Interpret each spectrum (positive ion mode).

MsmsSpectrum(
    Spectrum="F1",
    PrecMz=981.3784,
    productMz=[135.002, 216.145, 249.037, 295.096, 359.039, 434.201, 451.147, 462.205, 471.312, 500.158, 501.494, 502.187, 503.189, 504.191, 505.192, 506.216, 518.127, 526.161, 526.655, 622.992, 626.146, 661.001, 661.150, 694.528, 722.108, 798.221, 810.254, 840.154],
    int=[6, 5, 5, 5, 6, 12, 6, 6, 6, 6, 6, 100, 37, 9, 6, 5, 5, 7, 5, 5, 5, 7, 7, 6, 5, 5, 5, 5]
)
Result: Tentatively COc1ccc(-c2cc(=O)oc3cc(OC(C)C(=O)NCC4CCC(C(=O)O)CC4)ccc23)cc1 (C27H29NO7, [2M+Na]+). Likely class: Neoflavonoids. Another ion of the same compound would help confirm this. Eluted at 5.0 min.

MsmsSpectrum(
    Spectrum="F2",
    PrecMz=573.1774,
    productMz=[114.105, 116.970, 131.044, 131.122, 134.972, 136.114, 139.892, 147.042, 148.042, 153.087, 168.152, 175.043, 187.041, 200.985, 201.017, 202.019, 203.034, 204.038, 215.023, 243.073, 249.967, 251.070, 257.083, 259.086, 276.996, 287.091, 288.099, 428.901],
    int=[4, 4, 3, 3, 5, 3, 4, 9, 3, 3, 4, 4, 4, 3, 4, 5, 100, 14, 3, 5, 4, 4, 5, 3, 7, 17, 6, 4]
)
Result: Tentative composition C32H29O10+. Another ion of the same compound would help confirm this. Eluted at 4.9 min.
Assigned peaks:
  203.034 C11H7O4+
  243.073 C7H15O9+
  257.083 C15H13O4+
  287.091 C16H15O5+

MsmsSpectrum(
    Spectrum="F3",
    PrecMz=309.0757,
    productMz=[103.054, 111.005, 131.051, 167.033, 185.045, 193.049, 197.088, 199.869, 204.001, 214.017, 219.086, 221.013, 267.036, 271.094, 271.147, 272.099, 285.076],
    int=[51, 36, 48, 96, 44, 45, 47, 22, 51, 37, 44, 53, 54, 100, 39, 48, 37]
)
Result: Tentative composition C16H14NaO5+. Another ion of the same compound would help confirm this. Eluted at 5.4 min.

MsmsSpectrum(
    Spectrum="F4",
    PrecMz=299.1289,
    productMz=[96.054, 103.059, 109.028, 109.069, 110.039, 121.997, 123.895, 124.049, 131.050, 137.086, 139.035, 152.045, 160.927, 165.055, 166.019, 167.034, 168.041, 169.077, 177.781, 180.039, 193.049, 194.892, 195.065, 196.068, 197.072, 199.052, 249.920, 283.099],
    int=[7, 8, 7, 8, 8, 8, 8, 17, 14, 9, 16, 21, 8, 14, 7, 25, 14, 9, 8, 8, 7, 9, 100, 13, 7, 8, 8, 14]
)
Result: Ion C18H19O4+, likely [M+H]+ of C18H18O4; structure open. Likely class: Linear 1,3-diarylpropanoids. Eluted at 5.2 min.
Assigned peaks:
  109.028 C6H5O2+
  131.050 C9H7O+
  165.055 C9H9O3+
  167.034 C8H7O4+
  193.049 C10H9O4+
  195.065 C10H11O4+
  283.099 C17H15O4+ (CH4 lost)

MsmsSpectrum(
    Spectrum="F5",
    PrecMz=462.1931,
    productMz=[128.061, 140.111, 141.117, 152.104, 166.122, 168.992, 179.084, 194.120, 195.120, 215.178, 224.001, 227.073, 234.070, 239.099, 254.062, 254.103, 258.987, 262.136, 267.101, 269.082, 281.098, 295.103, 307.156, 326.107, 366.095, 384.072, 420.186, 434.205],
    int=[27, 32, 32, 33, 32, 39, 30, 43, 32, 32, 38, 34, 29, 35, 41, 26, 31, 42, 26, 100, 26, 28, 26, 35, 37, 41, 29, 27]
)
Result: Tentative composition C27H28NO6+. Another ion of the same compound would help confirm this. Eluted at 4.9 min.
Assigned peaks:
  166.122 C10H16NO+
  194.120 C11H16NO2+
  227.073 C14H11O3+
  254.103 C12H16NO5+
  267.101 C17H15O3+
  269.082 C16H13O4+
  281.098 C21H13O+
  307.156 C17H23O5+
  366.095 C20H16NO6+ (C7H12 lost)
  420.186 C25H26NO5+ (C2H2O lost)

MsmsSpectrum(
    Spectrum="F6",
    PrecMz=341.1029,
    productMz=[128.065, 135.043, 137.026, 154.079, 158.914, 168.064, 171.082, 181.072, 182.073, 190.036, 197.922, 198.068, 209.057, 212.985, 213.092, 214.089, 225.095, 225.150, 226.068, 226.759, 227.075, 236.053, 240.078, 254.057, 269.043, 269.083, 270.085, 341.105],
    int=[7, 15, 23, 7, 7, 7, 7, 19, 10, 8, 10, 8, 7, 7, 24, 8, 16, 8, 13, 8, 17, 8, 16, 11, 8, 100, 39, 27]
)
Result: Ion C19H17O6+, likely [M+H]+ of C19H16O6; structure open. Eluted at 5.0 min.
Possible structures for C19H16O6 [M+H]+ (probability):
  2-[4-(4-methoxyphenyl)-2-oxochromen-7-yl]oxypropanoic acid, COc1ccc(-c2cc(=O)oc3cc(OC(C)C(=O)O)ccc23)cc1 38%
  3-[3-(4-methoxyphenyl)-4-oxochromen-7-yl]oxypropanoic acid, COc1ccc(-c2coc3cc(OCCC(=O)O)ccc3c2=O)cc1 3%
  not listed 59%
Assigned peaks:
  135.043 C8H7O2+
  171.082 C12H11O+
  213.092 C14H13O2+
  269.043 C15H9O5+ (C4H8O lost)
  269.083 C16H13O4+ (C3H4O2 lost)
  341.105 C19H17O6+ (precursor)

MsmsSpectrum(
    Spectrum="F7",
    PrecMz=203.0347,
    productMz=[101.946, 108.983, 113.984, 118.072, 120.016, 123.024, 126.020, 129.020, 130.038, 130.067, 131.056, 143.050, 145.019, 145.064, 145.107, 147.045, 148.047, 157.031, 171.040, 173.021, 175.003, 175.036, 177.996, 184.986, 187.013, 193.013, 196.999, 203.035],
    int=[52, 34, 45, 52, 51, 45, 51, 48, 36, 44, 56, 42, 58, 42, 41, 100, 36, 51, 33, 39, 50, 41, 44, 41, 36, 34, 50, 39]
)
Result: Tentative composition C11H7O4+. Possibly formed in the source. Some main peaks are unassigned, so the spectrum may be mixed. Eluted at 4.8 min.

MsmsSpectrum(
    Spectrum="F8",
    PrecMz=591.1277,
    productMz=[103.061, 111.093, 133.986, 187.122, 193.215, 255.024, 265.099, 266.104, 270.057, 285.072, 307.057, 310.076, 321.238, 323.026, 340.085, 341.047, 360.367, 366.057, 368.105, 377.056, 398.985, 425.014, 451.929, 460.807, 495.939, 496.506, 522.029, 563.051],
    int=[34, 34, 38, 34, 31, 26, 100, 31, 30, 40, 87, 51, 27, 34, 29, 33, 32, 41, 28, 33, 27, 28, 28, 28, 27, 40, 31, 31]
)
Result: Tentative composition C32H24NaO10+. Another ion of the same compound would help confirm this. Eluted at 5.0 min.

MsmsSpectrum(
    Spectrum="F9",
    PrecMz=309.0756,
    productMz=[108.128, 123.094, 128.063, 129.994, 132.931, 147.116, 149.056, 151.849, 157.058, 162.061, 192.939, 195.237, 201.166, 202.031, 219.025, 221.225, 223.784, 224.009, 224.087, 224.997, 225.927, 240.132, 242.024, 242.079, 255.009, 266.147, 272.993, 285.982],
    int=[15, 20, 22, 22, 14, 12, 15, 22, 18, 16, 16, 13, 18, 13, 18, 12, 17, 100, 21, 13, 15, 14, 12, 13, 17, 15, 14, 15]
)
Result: Tentative composition C16H14NaO5+. Another ion of the same compound would help confirm this. Some main peaks are unassigned, so the spectrum may be mixed. Eluted at 4.8 min.

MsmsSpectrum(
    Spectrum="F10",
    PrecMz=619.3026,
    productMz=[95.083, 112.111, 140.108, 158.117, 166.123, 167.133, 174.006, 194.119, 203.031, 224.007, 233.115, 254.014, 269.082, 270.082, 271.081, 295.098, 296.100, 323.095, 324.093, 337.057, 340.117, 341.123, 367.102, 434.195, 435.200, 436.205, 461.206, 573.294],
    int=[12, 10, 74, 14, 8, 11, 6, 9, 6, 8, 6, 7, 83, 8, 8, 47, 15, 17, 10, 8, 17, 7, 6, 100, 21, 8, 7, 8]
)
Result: Fragments with one fitting formula: 112.111 C7H14N+. Tentative formulas, best first: C35H43N2O8+, score 0.10. Eluted at 4.9 min.

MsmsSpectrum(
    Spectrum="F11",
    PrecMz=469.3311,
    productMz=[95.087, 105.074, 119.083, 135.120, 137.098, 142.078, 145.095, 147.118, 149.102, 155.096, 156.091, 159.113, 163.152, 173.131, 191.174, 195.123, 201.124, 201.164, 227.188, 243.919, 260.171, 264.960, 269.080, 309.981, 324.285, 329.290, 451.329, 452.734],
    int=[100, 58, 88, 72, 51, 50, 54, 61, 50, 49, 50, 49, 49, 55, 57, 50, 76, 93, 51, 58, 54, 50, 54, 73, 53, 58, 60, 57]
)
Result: Tentative composition C30H45O4+. Some main peaks are unassigned, so the spectrum may be mixed. Eluted at 4.9 min.

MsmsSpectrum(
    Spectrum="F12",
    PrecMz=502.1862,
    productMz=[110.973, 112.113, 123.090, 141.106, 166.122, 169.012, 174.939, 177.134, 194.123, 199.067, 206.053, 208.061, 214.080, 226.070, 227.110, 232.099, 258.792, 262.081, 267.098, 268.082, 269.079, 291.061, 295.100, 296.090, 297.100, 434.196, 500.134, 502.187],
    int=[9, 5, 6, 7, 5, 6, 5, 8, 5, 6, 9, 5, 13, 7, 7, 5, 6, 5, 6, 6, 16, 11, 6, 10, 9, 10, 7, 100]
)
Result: Tentatively COc1ccc(-c2cc(=O)oc3cc(OC(C)C(=O)NCC4CCC(C(=O)O)CC4)ccc23)cc1 (C27H29NO7, [M+Na]+). Likely class: Neoflavonoids. Another ion of the same compound would help confirm this. Eluted at 4.9 min.
Assigned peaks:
  112.113 C7H14N+
  227.110 C15H15O2+
  232.099 C13H14NO3+
  267.098 C15H16NaO3+
  291.061 C16H12NaO4+
  295.100 C18H15O4+
  297.100 C14H17O7+
  502.187 C27H29NNaO7+ (precursor)

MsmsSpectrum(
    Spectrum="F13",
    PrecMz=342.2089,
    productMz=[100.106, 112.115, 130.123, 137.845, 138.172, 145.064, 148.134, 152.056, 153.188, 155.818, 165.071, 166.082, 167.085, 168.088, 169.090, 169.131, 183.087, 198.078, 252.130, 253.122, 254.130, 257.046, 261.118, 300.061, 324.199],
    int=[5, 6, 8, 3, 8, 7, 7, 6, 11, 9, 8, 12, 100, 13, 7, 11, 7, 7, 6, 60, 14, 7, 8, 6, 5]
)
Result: Tentative composition C21H28NO3+. Likely class: Benzene and substituted derivatives. Eluted at 4.4 min.
Assigned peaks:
  130.123 C7H16NO+
  145.064 C10H9O+
  148.134 C7H18NO2+
  165.071 C13H9+
  167.085 C13H11+
  253.122 C17H17O2+ (C4H11NO lost)
  324.199 C21H26NO2+ (H2O lost)

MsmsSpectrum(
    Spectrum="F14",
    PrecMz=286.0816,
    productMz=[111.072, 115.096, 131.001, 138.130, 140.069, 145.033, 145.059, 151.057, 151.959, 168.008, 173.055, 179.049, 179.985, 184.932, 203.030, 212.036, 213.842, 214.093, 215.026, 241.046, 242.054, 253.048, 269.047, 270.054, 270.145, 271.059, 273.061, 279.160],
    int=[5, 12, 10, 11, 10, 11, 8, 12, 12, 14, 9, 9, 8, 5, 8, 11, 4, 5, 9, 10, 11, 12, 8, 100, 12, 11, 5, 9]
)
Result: Fragments with one fitting formula: 173.055 C6H9N2O4+. Tentative formulas, best first: C14H12N3O4+, score 0.29. Eluted at 5.2 min.

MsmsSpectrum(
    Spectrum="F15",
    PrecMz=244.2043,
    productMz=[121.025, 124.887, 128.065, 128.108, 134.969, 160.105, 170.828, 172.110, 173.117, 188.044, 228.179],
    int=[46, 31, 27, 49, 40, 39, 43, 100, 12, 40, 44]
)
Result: Tentative composition C17H26N+. A better scan would help confirm this. Some main peaks are unassigned, so the spectrum may be mixed. Eluted at 4.4 min.

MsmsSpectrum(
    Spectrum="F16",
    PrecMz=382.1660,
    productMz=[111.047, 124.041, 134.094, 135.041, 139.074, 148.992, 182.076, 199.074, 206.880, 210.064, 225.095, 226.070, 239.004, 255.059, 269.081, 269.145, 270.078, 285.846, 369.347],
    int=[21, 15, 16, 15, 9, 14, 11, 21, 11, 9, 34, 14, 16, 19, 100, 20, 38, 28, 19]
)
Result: Tentative composition C22H24NO5+. Eluted at 5.3 min.
Possible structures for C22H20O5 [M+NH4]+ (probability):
  4-(4-methoxyphenyl)-7-(2-oxocyclohexyl)oxychromen-2-one, COc1ccc(-c2cc(=O)oc3cc(OC4CCCCC4=O)ccc23)cc1 11%
  not listed 89%
Assigned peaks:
  124.041 C6H6NO2+
  139.074 C8H11O2+
  199.074 C13H11O2+
  226.070 C10H12NO5+
  269.081 C16H13O4+
  270.078 C15H12NO4+

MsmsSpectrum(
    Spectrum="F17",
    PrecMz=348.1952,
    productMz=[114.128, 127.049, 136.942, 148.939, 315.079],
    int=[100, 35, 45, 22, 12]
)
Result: The ion is C21H27NNaO2+. Another ion of the same compound would help confirm this. Some main peaks are unassigned, so the spectrum may be mixed. Eluted at 4.4 min.

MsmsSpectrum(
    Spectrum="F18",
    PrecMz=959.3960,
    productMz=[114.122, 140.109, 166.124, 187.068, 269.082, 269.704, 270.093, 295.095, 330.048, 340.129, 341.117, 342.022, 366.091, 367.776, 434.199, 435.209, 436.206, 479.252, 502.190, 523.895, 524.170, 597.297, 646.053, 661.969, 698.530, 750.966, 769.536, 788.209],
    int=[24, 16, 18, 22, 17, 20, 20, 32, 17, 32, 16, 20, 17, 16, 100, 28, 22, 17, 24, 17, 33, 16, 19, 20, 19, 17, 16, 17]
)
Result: Ion C54H59N2O14+, likely [2M+H]+ of C27H29NO7; structure open. Another ion of the same compound would help confirm this. Eluted at 5.0 min.
Assigned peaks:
  140.109 C8H14NO+
  166.124 C10H16NO+
  269.082 C16H13O4+
  270.093 C19H12NO+
  330.048 C12H12NO10+

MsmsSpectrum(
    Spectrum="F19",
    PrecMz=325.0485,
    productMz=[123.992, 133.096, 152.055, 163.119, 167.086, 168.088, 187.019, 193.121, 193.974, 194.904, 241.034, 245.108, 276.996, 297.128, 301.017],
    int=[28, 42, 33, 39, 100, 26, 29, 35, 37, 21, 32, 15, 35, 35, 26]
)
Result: Tentative composition C16H14KO5+. Another ion of the same compound would help confirm this. Some main peaks are unassigned, so the spectrum may be mixed. Eluted at 4.9 min.

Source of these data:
Mass spectrometer: maXis
Method: Bruker maXis qTOF, positive ESI, C18 reversed phase LC-MS/MS
Run type: standard
Material: natural product library compound MLS001047529
Title: NIH Natural Products Library
